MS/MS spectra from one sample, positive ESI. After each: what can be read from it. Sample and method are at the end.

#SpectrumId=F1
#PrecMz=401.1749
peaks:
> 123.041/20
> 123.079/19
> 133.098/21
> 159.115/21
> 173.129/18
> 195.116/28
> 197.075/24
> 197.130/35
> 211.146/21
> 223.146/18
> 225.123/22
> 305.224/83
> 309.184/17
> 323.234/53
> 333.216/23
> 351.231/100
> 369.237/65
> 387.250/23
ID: No confident match or formula. Eluted at 5.1 min.

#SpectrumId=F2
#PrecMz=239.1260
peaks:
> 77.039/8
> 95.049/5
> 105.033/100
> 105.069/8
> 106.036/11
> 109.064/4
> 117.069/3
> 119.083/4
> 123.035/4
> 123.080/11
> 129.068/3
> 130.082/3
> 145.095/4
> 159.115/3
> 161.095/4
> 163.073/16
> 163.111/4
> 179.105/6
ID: Low-mass fragments fit 105.069 C8H9+. Eluted at 5.1 min.

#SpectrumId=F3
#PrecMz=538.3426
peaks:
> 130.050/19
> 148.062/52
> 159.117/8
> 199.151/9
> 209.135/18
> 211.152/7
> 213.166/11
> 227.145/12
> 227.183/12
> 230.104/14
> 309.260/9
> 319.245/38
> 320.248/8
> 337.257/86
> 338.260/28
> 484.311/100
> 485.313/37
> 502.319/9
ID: Losses from the precursor: 3 H2O to 484.311. Low-mass fragments fit 159.117 C12H15+, 130.050 C5H8NO3+. Eluted at 5.2 min.

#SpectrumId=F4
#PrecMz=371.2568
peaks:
> 107.086/16 C8H11+
> 145.102/25 C11H13+
> 155.086/20 C12H11+
> 157.101/19 C12H13+
> 169.101/20 C13H13+
> 183.117/20 C14H15+
> 197.133/77 C15H17+
> 211.147/34
> 225.164/18 C17H21+
> 243.138/17 C16H19O2+
> 252.190/21
> 253.193/19
> 307.241/25 C23H31+ (loss of CH2O2 + H2O)
> 311.199/36
> 335.236/17
> 353.246/100
> 354.251/22
> 371.256/39 C24H35O3+ (precursor)
ID: Composition C24H35O3+; not identified further. Class: Steroids and steroid derivatives. Possibly formed in the source. Eluted at 4.9 min.

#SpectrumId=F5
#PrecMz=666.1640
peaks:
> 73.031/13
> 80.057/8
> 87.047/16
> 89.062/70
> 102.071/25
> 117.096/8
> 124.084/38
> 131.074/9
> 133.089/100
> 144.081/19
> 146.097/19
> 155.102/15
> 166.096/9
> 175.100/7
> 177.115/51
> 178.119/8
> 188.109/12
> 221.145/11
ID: Low-mass fragments fit 146.097 C10H12N+, 144.081 C10H10N+. Eluted at 5.3 min.

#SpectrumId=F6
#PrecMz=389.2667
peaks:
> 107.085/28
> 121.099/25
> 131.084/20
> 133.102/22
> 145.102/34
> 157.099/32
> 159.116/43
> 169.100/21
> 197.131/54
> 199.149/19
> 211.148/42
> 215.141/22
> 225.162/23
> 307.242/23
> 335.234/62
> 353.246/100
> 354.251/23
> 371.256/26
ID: Composition C24H37O4+; not identified further. This scan alone may not settle the call. Eluted at 4.9 min.

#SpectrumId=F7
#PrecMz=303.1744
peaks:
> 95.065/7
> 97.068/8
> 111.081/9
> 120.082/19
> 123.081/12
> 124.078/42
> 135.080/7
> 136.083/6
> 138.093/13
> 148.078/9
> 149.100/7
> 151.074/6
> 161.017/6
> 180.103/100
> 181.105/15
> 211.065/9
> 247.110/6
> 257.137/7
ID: Low-mass fragments fit 111.081 C7H11O+. Eluted at 4.4 min.

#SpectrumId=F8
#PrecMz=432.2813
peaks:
> 84.084/15
> 86.098/29
> 89.061/81 C4H9O2+
> 116.072/11 C5H10NO2+
> 129.101/16
> 130.068/11
> 130.086/19 C6H12NO2+
> 133.085/100 C6H13O3+
> 136.076/17 C8H10NO+
> 159.091/29
> 173.133/15 C13H17+
> 177.112/46 C8H17O4+
> 200.145/10
> 201.128/15 C14H17O+
> 215.133/14
> 229.159/11 C16H21O+
> 316.132/12
> 415.260/16
ID: Ion formula probably C18H42NO10+. Eluted at 3.5 min.

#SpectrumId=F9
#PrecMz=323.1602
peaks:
> 124.076/25 C7H10NO+
> 136.076/41 C8H10NO+
> 137.081/4
> 164.072/100 C9H10NO2+
> 165.075/7
> 182.082/12 C9H12NO3+
> 265.156/3
ID: Ion formula probably C16H23N2O5+. Eluted at 3.7 min.

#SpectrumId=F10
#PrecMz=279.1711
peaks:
> 86.097/17 C5H12N+
> 103.055/11 C8H7+
> 120.082/100 C8H10N+
> 121.083/6
> 137.099/3
> 166.087/5 C9H12NO2+
> 180.019/4
ID: [M+H]+ of C15H22N2O3; a weak lead is H-Phe-Leu-OH, CC(C)CC(NC(=O)C(N)Cc1ccccc1)C(=O)O or something close to it. Class: Carboxylic acids and derivatives. Eluted at 3.5 min.

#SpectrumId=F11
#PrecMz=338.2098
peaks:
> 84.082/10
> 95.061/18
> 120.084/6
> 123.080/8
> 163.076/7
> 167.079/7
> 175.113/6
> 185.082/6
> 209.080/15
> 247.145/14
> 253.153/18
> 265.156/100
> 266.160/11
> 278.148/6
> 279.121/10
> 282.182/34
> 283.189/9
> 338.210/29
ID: Low-mass fragments fit 95.061 C5H7N2+, 84.082 C5H10N+. Eluted at 3.9 min.

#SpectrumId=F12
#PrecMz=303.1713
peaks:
> 86.097/13 C5H12N+
> 96.081/7 C6H10N+
> 106.067/3
> 120.081/7 C8H10N+
> 121.090/7
> 124.076/21 C7H10NO+
> 136.111/4
> 138.091/13 C8H12NO+
> 143.118/11 C7H15N2O+
> 180.102/100 C10H14NO2+
> 181.105/9
ID: Ion formula probably C17H23N2O3+. Eluted at 3.6 min.

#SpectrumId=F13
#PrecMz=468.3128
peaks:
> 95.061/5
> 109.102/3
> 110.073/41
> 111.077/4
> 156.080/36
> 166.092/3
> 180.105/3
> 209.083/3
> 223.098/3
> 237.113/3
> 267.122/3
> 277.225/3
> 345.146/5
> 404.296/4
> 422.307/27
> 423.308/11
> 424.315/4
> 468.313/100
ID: Ion formula probably C26H46NO4S+. This spectrum alone may not be enough to confirm it. Eluted at 4.6 min.

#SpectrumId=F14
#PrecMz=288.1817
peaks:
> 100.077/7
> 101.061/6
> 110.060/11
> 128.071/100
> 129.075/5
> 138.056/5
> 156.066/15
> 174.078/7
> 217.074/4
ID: Ranked ion formulas (unconfirmed): C14H26NO5+ (score 0.72, explains 82%). Top candidate: [M+H]+ of C14H25NO5. Assuming C14H26NO5+: main product ions: 174.078 C7H12NO4+, 156.066 C7H10NO3+, 138.056 C7H8NO2+, 128.071 C6H10NO2+, 110.060 C6H8NO+, 101.061 C5H9O2+, 100.077 C5H10NO+. Eluted at 3.5 min.

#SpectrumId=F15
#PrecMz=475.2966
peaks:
> 70.067/13
> 86.098/3
> 120.083/39
> 123.043/4
> 137.058/3
> 183.150/4
> 197.082/4
> 209.080/5
> 211.098/3
> 219.151/13
> 220.153/3
> 229.157/100 C14H19N3+•
> 230.160/9
> 233.080/16
> 247.148/4
> 255.124/3
> 265.108/3
> 267.123/10 C14H19O5+
ID: Ion formula probably C22H43N4O5S+. This spectrum alone may not be enough to confirm it. Eluted at 4.2 min.

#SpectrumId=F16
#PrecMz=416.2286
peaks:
> 84.081/6 C5H10N+
> 86.096/17 C5H12N+
> 102.092/8 C5H12NO+
> 110.072/14
> 115.042/9
> 120.080/19 C8H10N+
> 123.118/21 C9H15+
> 129.102/19
> 136.074/7
> 145.050/30 C6H9O4+
> 159.065/29 C7H11O4+
> 159.092/11
> 160.069/6
> 176.089/6
> 202.108/100 C9H16NO4+
> 216.123/83 C10H18NO4+
> 217.125/9
> 416.224/11 C20H34NO8+ (precursor)
ID: C20H34NO8+; most likely C20H33NO8 as [M+H]+. No structure assigned. This scan alone may not settle the call. Eluted at 3.5 min.

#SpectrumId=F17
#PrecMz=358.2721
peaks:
> 86.097/100 C5H12N+
> 87.098/6
> 98.104/5
> 120.082/6 C8H10N+
> 121.104/5
> 123.043/11
> 123.084/8
> 129.104/7
> 171.037/7
> 177.094/6
> 180.102/7 C10H14NO2+
> 197.053/5
> 199.183/28
> 200.185/6
> 227.181/9 C17H23+
> 245.186/10 C12H25N2O3+
> 251.093/6
ID: C18H36N3O4+; most likely C18H35N3O4 as [M+H]+. No structure assigned. This scan alone may not settle the call. Eluted at 4.0 min.
Structure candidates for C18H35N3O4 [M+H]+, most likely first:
Leu-leu-leu, CC(C)CC(N)C(=O)NC(CC(C)C)C(=O)NC(CC(C)C)C(=O)O, p=15%
Ile-Ile-Ile, CCC(C)C(N)C(=O)NC(C(=O)NC(C(=O)O)C(C)CC)C(C)CC, p=4%
Leu-Ile-Leu, CCC(C)C(NC(=O)C(N)CC(C)C)C(=O)NC(CC(C)C)C(=O)O, p=4%
Leu-Leu-Ile, CCC(C)C(NC(=O)C(CC(C)C)NC(=O)C(N)CC(C)C)C(=O)O, p=3%
Leu-Ile-Ile, CCC(C)C(NC(=O)C(NC(=O)C(N)CC(C)C)C(C)CC)C(=O)O, p=3%
not listed, p=71%

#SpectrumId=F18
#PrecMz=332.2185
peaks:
> 72.082/8
> 84.082/5
> 86.097/39 C5H12N+
> 95.057/5
> 100.041/4
> 110.072/5 C5H8N3+
> 123.081/8
> 127.090/4
> 128.108/18 C7H14NO+
> 129.101/5
> 137.097/6
> 138.091/6 C8H12NO+
> 147.115/5
> 153.090/4
> 173.128/100 C8H17N2O2+
> 174.130/6
> 188.097/5
> 249.066/5
ID: C15H30N3O5+; most likely C15H29N3O5 as [M+H]+. No structure assigned. Class: Carboxylic acids and derivatives. Eluted at 3.4 min.
Structure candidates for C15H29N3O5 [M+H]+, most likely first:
Ser-Ile-Ile, CCC(C)C(NC(=O)C(NC(=O)C(N)CO)C(C)CC)C(=O)O, p=23%
Ser-Leu-Leu, CC(C)CC(NC(=O)C(CC(C)C)NC(=O)C(N)CO)C(=O)O, p=9%
Ser-Ile-Leu, CCC(C)C(NC(=O)C(N)CO)C(=O)NC(CC(C)C)C(=O)O, p=8%
Thr-Val-Leu, CC(C)CC(NC(=O)C(NC(=O)C(N)C(C)O)C(C)C)C(=O)O, p=8%
Thr-Val-Ile, CCC(C)C(NC(=O)C(NC(=O)C(N)C(C)O)C(C)C)C(=O)O, p=7%
not listed, p=45%

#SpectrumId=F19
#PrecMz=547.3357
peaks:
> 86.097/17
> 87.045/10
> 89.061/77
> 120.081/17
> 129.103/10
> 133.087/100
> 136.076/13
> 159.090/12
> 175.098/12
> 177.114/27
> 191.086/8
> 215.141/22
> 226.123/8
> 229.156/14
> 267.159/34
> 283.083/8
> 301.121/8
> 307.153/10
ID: Low-mass fragments fit 133.087 C6H13O3+, 120.081 C8H10N+, 89.061 C4H9O2+, 86.097 C5H12N+. Possible markers: 133.087 (polyethylene glycol unit), 120.081 (phenylalanine immonium), 89.061 (polyethylene glycol unit). Eluted at 3.8 min.

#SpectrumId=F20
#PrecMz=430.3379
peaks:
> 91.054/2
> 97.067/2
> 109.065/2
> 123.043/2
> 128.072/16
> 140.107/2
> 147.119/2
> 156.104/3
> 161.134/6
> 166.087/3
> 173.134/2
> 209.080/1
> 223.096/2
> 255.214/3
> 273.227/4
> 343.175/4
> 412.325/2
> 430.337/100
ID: Low-mass fragments fit 173.134 C13H17+, 109.065 C7H9O+, 91.054 C7H7+. Eluted at 4.7 min.

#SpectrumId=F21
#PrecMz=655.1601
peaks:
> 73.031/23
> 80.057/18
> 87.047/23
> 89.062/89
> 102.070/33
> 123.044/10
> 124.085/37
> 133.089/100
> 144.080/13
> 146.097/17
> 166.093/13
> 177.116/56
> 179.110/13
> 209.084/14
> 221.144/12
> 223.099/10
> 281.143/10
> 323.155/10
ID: Low-mass fragments fit 146.097 C10H12N+. Eluted at 5.3 min.

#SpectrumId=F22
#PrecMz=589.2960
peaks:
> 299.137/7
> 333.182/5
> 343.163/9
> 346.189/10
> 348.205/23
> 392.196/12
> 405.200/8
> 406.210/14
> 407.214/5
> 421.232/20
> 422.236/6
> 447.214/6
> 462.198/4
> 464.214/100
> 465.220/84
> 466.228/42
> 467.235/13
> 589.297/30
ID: No annotation. Eluted at 5.1 min.

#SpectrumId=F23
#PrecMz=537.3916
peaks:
> 129.103/13 C6H13N2O+
> 130.050/12 C5H8NO3+
> 130.087/14 C6H12NO2+
> 133.088/12
> 144.077/11
> 147.114/23 C6H15N2O2+
> 177.113/11
> 255.121/16
> 319.245/12
> 337.255/35
> 483.359/43 C30H47N2O3+ (loss of 3 H2O)
> 484.364/21
> 501.370/26 C30H49N2O4+ (loss of 2 H2O)
> 502.377/13 C30H50N2O4+•
> 519.382/19 C30H51N2O5+ (loss of H2O)
> 520.382/14
> 535.285/18
> 537.391/100 C30H53N2O6+ (precursor)
ID: C30H53N2O6+; most likely C30H52N2O6 as [M+H]+. No structure assigned. Class: Steroids and steroid derivatives. Eluted at 4.8 min.
Structure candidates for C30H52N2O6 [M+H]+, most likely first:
Lys-CA, CC(CCC(=O)NC(CCCCN)C(=O)O)C1CCC2C3C(O)CC4CC(O)CCC4(C)C3CC(O)C12C, p=16%
CC(CCC(=O)C(N)(CCCCN)C(=O)O)C1CCC2C3C(O)CC4CC(O)CCC4(C)C3CC(O)C12C, p=5%
CC(CCC(=O)NCCCCC(N)C(=O)O)C1CCC2C3C(O)C(O)C4CC(O)CCC4(C)C3CCC12C (in silico), p=4%
not listed, p=75%

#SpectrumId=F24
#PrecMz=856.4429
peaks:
> 155.084/8
> 214.120/7
> 284.125/39
> 369.214/19
> 397.210/38
> 398.208/15
> 468.284/8
> 496.281/19
> 497.240/8
> 497.279/11 C27H37N4O5+
> 582.322/6
> 610.315/8
> 643.328/100
> 644.333/41
> 645.339/10
> 709.384/9
> 710.391/8
> 856.442/28 C37H62N9O14+ (precursor)
ID: C37H62N9O14+; most likely C37H61N9O14 as [M+H]+. No structure assigned. Class: Carboxylic acids and derivatives. Eluted at 3.6 min.
Structure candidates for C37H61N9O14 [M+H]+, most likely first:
CCC(C)C(NC(=O)C(CCC(=O)O)NC(=O)CNC(=O)C1CCCN1C(=O)C(NC(=O)C(N)CC(N)=O)C(C)C)C(=O)NC(C(=O)NC(CCC(=O)O)C(=O)O)C(C)C (in silico), p=7%
CC(C)CC(NC(=O)C(CCC(=O)O)NC(=O)CNC(=O)C1CCCN1C(=O)C(NC(=O)C(N)CC(N)=O)C(C)C)C(=O)NC(C(=O)NC(CCC(=O)O)C(=O)O)C(C)C (in silico), p=4%
not listed, p=89%

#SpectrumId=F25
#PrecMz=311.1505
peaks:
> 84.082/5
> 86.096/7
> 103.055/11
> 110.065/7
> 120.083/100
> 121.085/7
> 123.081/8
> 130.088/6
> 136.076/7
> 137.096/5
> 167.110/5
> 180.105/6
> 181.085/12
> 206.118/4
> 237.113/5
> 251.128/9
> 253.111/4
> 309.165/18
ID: Ion formula probably C17H19N4O2+. Much of the strong signal is not assigned to this ion. Eluted at 3.7 min.

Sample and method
Sample origin: Homo sapiens
MS platform: maXis
Sample metadata: material: feces (swab extract); method: C18 RP-UHPLC, positive ESI, Bruker maXis Impact HD; extract: 90% ethanol, resuspended in 50% methanol
Data set: feeding study
Repository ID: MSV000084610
